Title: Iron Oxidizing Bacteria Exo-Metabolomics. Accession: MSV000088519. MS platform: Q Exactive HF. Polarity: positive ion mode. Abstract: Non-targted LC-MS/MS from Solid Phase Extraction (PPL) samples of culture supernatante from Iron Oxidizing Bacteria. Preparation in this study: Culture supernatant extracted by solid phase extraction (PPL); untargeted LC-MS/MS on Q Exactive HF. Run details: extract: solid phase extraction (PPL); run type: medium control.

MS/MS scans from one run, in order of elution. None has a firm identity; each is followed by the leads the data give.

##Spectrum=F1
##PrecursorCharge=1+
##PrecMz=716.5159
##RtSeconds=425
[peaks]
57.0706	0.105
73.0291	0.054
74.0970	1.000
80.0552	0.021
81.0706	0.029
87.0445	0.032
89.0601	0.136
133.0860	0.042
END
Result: Ion formula probably C35H74NO13+. This spectrum alone may not be enough to confirm it. (p = 0.65).
Peak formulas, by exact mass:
- 133.0860 = C6H13O3+
- 89.0601 = C4H9O2+
- 73.0291 = C3H5O2+
- 57.0706 = C4H9+

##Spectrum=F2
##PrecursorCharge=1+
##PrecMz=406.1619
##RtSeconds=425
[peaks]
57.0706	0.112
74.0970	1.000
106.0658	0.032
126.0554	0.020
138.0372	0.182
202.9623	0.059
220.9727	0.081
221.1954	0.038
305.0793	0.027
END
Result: Ranked ion formulas (unconfirmed): C20H28N3O2S2+ (score 0.29, explains 59%). By mass alone: 74.0970 C4H12N+.

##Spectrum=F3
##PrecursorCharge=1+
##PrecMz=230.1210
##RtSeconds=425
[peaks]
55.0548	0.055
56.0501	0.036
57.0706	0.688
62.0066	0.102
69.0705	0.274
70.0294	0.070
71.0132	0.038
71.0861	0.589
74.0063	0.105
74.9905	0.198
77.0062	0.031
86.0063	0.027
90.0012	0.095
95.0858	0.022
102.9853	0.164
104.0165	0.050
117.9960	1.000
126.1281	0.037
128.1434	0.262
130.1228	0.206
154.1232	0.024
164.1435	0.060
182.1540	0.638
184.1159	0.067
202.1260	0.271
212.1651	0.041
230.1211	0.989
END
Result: C11H20NO2S+; most likely C11H19NO2S as [M+H]+. No structure assigned. (p = 0.82).
Peak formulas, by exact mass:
- 230.1211 = C11H20NO2S+ precursor
- 202.1260 = C10H20NOS+ (loss of CO)
- 184.1159 = C10H18NS+ (loss of CH2O2)
- 182.1540 = C11H20NO+ (loss of OS)
- 164.1435 = C11H18N+ (loss of H2O2S)
- 130.1228 = C7H16NO+ (loss of C4H4OS)
- 128.1434 = C8H18N+ (loss of C3H2O2S)
- 117.9960 = C3H4NO2S+ (loss of C8H16)
- 104.0165 = C3H6NOS+ (loss of C8H14O)
- 102.9853 = C3H3O2S+ (loss of C8H17N)
- 90.0012 = C2H4NOS+ (loss of C9H16O)
- 74.9905 = C2H3OS+ (loss of C9H17NO)
- 74.0063 = C2H4NS+ (loss of C9H16O2)
- 71.0861 = C5H11+ (loss of C6H9NO2S)
- 70.0294 = C3H4NO+ (loss of C8H16OS)
- 69.0705 = C5H9+ (loss of C6H11NO2S)
- 62.0066 = CH4NS+ (loss of C10H16O2)
- 57.0706 = C4H9+ (loss of C7H11NO2S)
- 55.0548 = C4H7+ (loss of C7H13NO2S)
Chance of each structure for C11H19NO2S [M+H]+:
- 2-octyl-1-oxo-1,2-thiazol-3-one, CCCCCCCCN1C(=O)C=CS1=O: 15%
- other: 85%
